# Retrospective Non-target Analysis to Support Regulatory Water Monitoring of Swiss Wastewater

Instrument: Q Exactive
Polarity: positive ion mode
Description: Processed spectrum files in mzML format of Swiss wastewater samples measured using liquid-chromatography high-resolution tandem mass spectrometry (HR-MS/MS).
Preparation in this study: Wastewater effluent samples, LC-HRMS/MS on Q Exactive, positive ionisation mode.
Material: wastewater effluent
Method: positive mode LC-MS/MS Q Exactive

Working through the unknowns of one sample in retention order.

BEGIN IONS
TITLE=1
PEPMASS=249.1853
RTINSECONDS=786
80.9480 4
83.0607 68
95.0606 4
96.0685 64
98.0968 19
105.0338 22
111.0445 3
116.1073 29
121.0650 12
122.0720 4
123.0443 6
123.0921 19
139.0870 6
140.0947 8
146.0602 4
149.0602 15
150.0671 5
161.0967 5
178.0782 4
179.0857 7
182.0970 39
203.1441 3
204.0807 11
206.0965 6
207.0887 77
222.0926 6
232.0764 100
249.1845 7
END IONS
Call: Ion formula probably C16H25O2+. The call may need more than this one scan. Some main peaks are unassigned, so the spectrum may be mixed.

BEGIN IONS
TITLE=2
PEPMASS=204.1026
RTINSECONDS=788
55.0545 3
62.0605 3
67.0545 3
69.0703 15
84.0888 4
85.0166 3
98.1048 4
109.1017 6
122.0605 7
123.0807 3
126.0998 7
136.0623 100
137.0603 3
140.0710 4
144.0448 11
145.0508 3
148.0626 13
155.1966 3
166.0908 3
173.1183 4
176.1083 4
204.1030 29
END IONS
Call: Composition C12H14NO2+; not identified further. A better scan would help confirm this. Some main peaks are unassigned, so the spectrum may be mixed.

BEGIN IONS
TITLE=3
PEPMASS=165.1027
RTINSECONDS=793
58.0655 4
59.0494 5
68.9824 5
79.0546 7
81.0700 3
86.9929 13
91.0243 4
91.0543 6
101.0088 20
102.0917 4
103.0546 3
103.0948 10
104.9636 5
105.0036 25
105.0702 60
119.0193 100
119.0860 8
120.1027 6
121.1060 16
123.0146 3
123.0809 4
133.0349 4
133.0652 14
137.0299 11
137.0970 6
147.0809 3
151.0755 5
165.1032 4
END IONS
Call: Ion formula probably C9H13N2O+. The call may need more than this one scan.

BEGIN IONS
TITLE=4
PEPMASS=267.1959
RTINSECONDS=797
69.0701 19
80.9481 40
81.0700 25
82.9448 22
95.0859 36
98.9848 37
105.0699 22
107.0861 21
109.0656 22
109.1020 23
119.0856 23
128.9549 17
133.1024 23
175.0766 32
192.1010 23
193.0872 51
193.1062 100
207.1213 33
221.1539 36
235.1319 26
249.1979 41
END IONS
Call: Ion formula probably C16H27O3+. The call may need more than this one scan.

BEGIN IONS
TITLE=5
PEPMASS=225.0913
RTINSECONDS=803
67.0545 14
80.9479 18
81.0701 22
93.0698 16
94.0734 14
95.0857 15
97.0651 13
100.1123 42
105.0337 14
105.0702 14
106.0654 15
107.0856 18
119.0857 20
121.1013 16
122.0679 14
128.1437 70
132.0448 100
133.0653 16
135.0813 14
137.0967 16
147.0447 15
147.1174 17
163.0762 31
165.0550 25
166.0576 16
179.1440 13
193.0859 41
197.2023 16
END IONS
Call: Ion formula probably C15H13O2+. A better scan would help confirm this.

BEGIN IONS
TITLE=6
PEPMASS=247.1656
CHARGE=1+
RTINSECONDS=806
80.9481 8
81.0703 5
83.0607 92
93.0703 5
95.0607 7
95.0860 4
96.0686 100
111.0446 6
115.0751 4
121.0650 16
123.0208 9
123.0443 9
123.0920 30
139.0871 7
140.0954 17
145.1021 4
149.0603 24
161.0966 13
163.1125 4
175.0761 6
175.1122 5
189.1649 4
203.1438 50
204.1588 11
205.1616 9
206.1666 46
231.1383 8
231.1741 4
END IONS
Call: Losses from the precursor: HNCO to 204.1588. Fragments with one fitting formula: 111.0446 C6H7O2+, 93.0703 C7H9+, 83.0607 C4H7N2+, 81.0703 C6H9+.

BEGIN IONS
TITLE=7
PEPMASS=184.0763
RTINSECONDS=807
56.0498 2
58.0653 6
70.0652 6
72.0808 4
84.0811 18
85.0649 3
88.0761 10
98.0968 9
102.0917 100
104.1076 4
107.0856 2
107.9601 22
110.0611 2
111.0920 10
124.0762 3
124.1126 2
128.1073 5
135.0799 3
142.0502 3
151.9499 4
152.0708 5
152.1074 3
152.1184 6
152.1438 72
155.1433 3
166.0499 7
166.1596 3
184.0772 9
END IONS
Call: Fragments with one fitting formula: 111.0920 C6H11N2+, 88.0761 C4H10NO+, 58.0653 C3H8N+.

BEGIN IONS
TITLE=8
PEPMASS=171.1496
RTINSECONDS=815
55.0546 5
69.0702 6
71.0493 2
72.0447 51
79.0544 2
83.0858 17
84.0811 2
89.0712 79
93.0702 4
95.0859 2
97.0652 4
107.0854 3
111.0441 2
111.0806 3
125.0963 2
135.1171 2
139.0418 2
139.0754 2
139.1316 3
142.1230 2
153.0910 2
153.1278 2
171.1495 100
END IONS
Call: [M+H]+ of C9H18N2O; best candidate, uncertain: 3-Cyclohexyl-1,1-dimethylurea, CN(C)C(=O)NC1CCCCC1.
Structure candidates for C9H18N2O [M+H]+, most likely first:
  3-Cyclohexyl-1,1-dimethylurea, CN(C)C(=O)NC1CCCCC1 64%
  not listed 36%
Annotated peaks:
  55.0546: C4H7+
  69.0702: C5H9+
  72.0447: C3H6NO+ (loss of C6H13N)
  83.0858: C6H11+ (loss of C3H8N2O)
  89.0712: C3H9N2O+ (loss of C6H10)
  93.0702: C7H9+ (loss of C2H10N2O)
  97.0652: C6H9O+ (loss of C3H10N2)
  111.0806: C7H11O+ (loss of C2H8N2)
  171.1495: C9H19N2O+ (precursor)

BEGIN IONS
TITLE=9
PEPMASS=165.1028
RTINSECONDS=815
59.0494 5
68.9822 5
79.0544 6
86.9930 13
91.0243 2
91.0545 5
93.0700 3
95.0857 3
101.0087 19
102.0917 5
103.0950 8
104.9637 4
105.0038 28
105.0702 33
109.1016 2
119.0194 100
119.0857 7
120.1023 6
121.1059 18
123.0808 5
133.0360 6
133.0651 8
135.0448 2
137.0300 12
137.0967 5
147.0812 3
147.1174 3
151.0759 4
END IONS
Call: Ion formula probably C9H13N2O+. The call may need more than this one scan.

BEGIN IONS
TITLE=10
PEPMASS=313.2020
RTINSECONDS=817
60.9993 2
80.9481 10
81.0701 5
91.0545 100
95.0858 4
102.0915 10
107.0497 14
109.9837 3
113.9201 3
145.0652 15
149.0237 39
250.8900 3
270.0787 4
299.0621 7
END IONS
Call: Ion formula probably C17H29O5+. The call may need more than this one scan.
Annotated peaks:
  81.0701: C6H9+
  91.0545: C7H7+
  107.0497: C7H7O+
  145.0652: C10H9O+
  149.0237: C8H5O3+

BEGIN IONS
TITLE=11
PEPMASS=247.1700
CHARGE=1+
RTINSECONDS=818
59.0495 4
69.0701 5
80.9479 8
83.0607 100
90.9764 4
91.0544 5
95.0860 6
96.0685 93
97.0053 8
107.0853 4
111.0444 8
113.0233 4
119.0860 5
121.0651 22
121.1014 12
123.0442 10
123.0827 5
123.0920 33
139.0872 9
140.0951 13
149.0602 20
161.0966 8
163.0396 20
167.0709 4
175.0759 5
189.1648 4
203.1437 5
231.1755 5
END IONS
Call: Ion formula probably C16H23O2+. Another ion of the same compound would help confirm this. Some main peaks are unassigned, so the spectrum may be mixed.

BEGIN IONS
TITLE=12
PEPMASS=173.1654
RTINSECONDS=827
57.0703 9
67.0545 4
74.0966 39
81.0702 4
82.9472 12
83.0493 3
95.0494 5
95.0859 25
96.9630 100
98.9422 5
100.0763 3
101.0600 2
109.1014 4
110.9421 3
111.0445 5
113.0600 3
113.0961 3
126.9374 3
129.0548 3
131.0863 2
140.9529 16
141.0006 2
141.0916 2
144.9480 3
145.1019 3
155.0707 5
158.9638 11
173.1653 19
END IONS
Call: Ion C9H21N2O+, likely [M+H]+ of C9H20N2O; structure open.

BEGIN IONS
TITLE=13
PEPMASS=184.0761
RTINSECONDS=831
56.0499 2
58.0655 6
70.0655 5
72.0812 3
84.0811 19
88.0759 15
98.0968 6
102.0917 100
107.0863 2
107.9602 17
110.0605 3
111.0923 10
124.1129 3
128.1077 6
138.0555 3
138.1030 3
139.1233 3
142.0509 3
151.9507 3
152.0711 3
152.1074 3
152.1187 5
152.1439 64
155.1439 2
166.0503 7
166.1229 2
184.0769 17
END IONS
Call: Fragments with one fitting formula: 111.0923 C6H11N2+, 88.0759 C4H10NO+, 58.0655 C3H8N+.

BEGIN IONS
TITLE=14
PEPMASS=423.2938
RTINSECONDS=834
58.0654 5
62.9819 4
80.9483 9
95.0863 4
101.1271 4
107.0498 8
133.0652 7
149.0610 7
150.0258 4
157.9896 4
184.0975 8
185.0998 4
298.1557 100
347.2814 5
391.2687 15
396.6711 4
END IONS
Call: Losses from the precursor: CH4O to 391.2687. Fragments with one fitting formula: 107.0498 C7H7O+, 58.0654 C3H8N+.

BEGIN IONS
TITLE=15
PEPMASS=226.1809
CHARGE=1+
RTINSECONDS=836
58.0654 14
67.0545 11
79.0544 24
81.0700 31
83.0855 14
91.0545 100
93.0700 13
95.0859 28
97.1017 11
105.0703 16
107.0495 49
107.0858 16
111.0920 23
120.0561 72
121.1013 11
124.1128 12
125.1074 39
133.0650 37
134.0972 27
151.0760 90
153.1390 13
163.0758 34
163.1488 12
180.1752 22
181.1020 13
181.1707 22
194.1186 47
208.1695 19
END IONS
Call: Ion C13H24NO2+, likely [M+H]+ of C13H23NO2; structure open.
Annotated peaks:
  58.0654: C3H8N+
  67.0545: C5H7+
  79.0544: C6H7+
  81.0700: C6H9+
  83.0855: C6H11+
  91.0545: C7H7+
  93.0700: C7H9+
  95.0859: C7H11+
  97.1017: C7H13+
  105.0703: C8H9+
  107.0495: C7H7O+
  107.0858: C8H11+
  121.1013: C9H13+
  124.1128: C8H14N+
  163.1488: C12H19+ (loss of CH5NO2)
  180.1752: C12H22N+ (loss of CH2O2)
  208.1695: C13H22NO+ (loss of H2O)

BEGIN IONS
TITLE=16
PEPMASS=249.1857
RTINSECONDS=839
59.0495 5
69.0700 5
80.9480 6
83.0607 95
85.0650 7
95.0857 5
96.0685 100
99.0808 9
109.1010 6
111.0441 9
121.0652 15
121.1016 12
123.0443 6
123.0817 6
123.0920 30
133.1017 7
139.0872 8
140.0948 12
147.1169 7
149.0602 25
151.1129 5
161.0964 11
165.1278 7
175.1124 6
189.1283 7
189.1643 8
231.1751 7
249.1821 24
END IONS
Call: Composition C16H25O2+; not identified further. A better scan would help confirm this.

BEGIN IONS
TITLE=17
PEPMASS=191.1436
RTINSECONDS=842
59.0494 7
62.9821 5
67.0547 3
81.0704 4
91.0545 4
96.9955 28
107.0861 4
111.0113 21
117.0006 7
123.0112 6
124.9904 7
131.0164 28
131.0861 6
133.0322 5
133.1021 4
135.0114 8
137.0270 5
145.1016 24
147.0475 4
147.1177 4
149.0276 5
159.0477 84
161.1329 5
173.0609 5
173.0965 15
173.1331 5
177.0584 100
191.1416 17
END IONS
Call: Ion formula probably C13H19O+. Some main peaks are unassigned, so the spectrum may be mixed.

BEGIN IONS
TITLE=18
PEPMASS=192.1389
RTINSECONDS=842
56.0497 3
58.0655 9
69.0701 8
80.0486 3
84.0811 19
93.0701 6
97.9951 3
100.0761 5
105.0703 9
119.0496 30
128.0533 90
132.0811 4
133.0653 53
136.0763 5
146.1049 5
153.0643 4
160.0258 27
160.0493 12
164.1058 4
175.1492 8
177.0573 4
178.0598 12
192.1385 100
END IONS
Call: Composition C12H18NO+; not identified further.

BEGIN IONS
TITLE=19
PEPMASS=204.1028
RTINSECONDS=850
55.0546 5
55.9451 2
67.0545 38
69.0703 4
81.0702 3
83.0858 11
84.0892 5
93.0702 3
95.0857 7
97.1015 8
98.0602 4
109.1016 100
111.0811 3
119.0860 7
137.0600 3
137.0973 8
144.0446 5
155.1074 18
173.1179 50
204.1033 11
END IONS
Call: Ion formula probably C12H14NO2+.
